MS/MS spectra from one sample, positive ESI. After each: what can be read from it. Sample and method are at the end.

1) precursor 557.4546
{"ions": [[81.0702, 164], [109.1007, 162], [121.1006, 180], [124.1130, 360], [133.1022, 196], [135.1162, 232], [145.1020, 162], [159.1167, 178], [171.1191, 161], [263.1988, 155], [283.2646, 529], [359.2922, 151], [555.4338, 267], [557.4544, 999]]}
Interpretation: Best ion formula, uncertain: C36H61O4+. A better scan would help confirm this. Retention 499 s.

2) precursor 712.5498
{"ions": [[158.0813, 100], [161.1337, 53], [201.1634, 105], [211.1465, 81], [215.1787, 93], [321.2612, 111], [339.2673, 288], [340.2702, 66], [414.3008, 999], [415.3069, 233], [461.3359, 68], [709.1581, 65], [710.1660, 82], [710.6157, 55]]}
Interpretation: Ion C44H74NO6+, likely [M+H]+ of C44H73NO6; structure open. A better scan would help confirm this. Retention 511 s.
Ranked candidates for C44H73NO6 [M+H]+: CCCCCC=CCC=CCCCCCCCC(=O)OC1CCC2(C)C(CCC3C2CC(O)C2(C)C(C(C)CCC(=O)NCC(=O)O)CCC32)C1: 0.28; other: 0.72
Annotated peaks: 158.0813 C7H12NO3+; 201.1634 C15H21+; 215.1787 C16H23+; 414.3008 C26H40NO3+

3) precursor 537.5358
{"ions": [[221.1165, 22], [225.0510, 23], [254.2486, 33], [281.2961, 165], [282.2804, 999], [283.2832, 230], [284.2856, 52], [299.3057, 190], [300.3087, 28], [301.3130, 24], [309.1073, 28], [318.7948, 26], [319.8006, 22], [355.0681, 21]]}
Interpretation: The ion is C34H69N2O2+. Retention 514 s.

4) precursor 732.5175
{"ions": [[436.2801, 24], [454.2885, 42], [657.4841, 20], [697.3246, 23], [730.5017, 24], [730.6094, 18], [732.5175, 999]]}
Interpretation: Best ion formula, uncertain: C39H75NO9P+. A better scan would help confirm this. Retention 517 s.

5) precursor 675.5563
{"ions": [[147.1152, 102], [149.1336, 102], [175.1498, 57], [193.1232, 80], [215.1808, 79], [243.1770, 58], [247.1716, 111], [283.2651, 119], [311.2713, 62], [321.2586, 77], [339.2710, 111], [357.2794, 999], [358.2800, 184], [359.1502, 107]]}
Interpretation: Ion C42H75O6+, likely [M+H]+ of C42H74O6; structure open. A better scan would help confirm this. Retention 517 s.
Ranked candidates for C42H74O6 [M+H]+: CCCCCCC(O)CCCCCCCCCCC(=O)OC1CCC2(C)C(CCC3C2CC(O)C2(C)C(C(C)CCC(=O)O)CCC32)C1 (in silico): 0.06; CCCCCCC(O)CCCCCCCCCCC(=O)OC1CCC2(C)C(C1)CC(O)C1C2CCC2(C)C(C(C)CCC(=O)O)CCC12 (in silico): 0.04; other: 0.90
Annotated peaks: 149.1336 C11H17+; 193.1232 C12H17O2+; 321.2586 C24H33+; 357.2794 C24H37O2+

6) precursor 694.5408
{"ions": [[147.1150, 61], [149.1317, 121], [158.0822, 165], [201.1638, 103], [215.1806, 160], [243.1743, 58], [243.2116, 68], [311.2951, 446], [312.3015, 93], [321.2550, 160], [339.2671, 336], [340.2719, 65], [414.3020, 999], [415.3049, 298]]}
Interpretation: Best ion formula, uncertain: C44H72NO5+. A better scan would help confirm this. Retention 520 s.
Annotated peaks: 149.1317 C11H17+; 158.0822 C7H12NO3+; 201.1638 C15H21+; 243.1743 C17H23O+; 243.2116 C18H27+; 311.2951 C20H39O2+; 414.3020 C26H40NO3+

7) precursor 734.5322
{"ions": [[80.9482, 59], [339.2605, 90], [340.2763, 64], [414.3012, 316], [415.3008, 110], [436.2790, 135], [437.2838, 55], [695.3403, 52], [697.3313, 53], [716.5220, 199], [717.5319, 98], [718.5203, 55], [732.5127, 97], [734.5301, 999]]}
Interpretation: [M+Na]+ of C44H73NO6; a weak lead is CCCCCC=CCC=CCCCCCCCC(=O)OC1CCC2(C)C(CCC3C2CC(O)C2(C)C(C(C)CCC(=O)NCC(=O)O)CCC32)C1 or something close to it. A better scan would help confirm this. Retention 520 s.
Ranked candidates for C44H73NO6 [M+Na]+: CCCCCC=CCC=CCCCCCCCC(=O)OC1CCC2(C)C(CCC3C2CC(O)C2(C)C(C(C)CCC(=O)NCC(=O)O)CCC32)C1: 0.50; other: 0.50
Annotated peaks: 340.2763 C24H36O+•; 414.3012 C26H40NO3+; 716.5220 C44H71NNaO5+ (H2O lost); 717.5319 C44H72NNaO5+•; 734.5301 C44H73NNaO6+ (precursor)

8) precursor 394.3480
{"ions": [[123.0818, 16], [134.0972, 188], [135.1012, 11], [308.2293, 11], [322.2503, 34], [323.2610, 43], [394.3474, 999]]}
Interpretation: [M+H]+ of C28H43N, probably DODPA, CC(C)(C)CC(C)(C)c1ccc(Nc2ccc(C(C)(C)CC(C)(C)C)cc2)cc1. Class: Benzene and substituted derivatives. Retention 522 s.
Ranked candidates for C28H43N [M+H]+: DODPA, CC(C)(C)CC(C)(C)c1ccc(Nc2ccc(C(C)(C)CC(C)(C)C)cc2)cc1: 0.70; CCCCCC(C)(C)c1ccc(Nc2ccc(C(C)(C)CCCCC)cc2)cc1: 0.12; CCC(C)(C)C(C)(C)c1ccc(Nc2ccc(C(C)(C)C(C)(C)CC)cc2)cc1: 0.04; other: 0.14
Annotated peaks: 134.0972 C9H12N+; 323.2610 C23H33N+•; 394.3474 C28H44N+ (precursor)

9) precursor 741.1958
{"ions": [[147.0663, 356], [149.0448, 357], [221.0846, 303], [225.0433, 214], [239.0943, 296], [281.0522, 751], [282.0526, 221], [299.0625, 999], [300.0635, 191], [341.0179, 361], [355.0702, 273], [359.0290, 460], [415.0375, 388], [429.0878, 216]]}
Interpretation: Fragments with one fitting formula: 149.0448 C5H9O5+, 147.0663 C7H7N4+. Retention 525 s.

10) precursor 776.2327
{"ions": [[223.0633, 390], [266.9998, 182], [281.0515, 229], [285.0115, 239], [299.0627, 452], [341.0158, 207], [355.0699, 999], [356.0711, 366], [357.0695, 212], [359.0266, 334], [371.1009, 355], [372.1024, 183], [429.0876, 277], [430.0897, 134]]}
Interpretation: Not annotated. Retention 527 s.

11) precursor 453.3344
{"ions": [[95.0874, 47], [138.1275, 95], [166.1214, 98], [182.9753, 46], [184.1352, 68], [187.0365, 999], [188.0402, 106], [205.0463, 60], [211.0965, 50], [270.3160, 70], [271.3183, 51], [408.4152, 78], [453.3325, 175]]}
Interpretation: Best ion formula, uncertain: C28H46NaO3+. Another ion of the same compound would help confirm this. Retention 532 s.
Annotated peaks: 187.0365 C9H8NaO3+; 453.3325 C28H46NaO3+ (precursor)

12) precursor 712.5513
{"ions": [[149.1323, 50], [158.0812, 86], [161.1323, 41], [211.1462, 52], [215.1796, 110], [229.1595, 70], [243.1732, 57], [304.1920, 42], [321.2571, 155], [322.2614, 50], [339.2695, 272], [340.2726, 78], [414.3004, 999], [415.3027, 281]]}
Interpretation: [M+H]+ of C44H73NO6; a weak lead is CCCCCC=CCC=CCCCCCCCC(=O)OC1CCC2(C)C(CCC3C2CC(O)C2(C)C(C(C)CCC(=O)NCC(=O)O)CCC32)C1 or something close to it. Retention 535 s.
Ranked candidates for C44H73NO6 [M+H]+: CCCCCC=CCC=CCCCCCCCC(=O)OC1CCC2(C)C(CCC3C2CC(O)C2(C)C(C(C)CCC(=O)NCC(=O)O)CCC32)C1: 0.59; other: 0.41
Annotated peaks: 149.1323 C11H17+; 158.0812 C7H12NO3+; 161.1323 C12H17+; 215.1796 C16H23+; 229.1595 C16H21O+; 304.1920 C18H26NO3+; 321.2571 C24H33+; 339.2695 C24H35O+; 414.3004 C26H40NO3+

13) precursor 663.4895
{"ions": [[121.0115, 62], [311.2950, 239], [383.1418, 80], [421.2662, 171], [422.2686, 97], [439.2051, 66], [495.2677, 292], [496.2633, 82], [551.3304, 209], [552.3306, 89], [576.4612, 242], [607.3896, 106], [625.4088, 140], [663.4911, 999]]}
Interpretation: Best ion formula, uncertain: C36H68N2NaO7+. Retention 538 s.

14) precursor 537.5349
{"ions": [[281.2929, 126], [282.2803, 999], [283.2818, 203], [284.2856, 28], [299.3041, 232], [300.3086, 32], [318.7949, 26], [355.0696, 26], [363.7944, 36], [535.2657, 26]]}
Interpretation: [M+H]+ of C34H68N2O2; a weak lead is N-[2-(hexadecanoylamino)ethyl]hexadecanamide, CCCCCCCCCCCCCCCC(=O)NCCNC(=O)CCCCCCCCCCCCCCC or something close to it. Retention 545 s.
Ranked candidates for C34H68N2O2 [M+H]+: N-[2-(hexadecanoylamino)ethyl]hexadecanamide, CCCCCCCCCCCCCCCC(=O)NCCNC(=O)CCCCCCCCCCCCCCC: 0.64; other: 0.36
Annotated peaks: 282.2803 C18H36NO+

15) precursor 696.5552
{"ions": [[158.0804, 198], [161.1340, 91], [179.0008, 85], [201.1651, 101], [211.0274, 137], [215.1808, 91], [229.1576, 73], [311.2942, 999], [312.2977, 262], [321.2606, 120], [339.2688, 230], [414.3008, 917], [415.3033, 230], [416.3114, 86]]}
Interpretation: Best ion formula, uncertain: C44H74NO5+. Retention 550 s.
Annotated peaks: 158.0804 C7H12NO3+; 311.2942 C20H39O2+; 339.2688 C24H35O+; 414.3008 C26H40NO3+
